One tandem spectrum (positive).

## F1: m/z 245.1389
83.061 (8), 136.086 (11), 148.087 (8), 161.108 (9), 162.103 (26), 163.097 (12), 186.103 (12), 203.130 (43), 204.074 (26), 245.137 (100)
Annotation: Precursor loses C2H2O to 203.130. Small ions: 162.103 C9H12N3+, 161.108 C10H13N2+, 148.087 C8H10N3+, 136.086 C7H10N3+, 83.061 C4H7N2+. No formula scored well. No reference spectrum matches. tR 705 s.

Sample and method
Source given for the study: C57BL/6N
Acquired on: Q Exactive
Study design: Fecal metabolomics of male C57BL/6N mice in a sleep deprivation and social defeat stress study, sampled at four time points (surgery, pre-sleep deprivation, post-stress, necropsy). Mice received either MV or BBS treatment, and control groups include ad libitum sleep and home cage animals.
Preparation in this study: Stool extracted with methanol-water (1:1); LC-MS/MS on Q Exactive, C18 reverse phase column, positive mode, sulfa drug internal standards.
This injection: time: post stress; extract: methanol-water (1:1); latitude and longitude as deposited: 42.06 N, 87.67 W; method: C18 reverse phase, positive mode, Q Exactive; material: control food
Dataset: ONR Primary - Stool
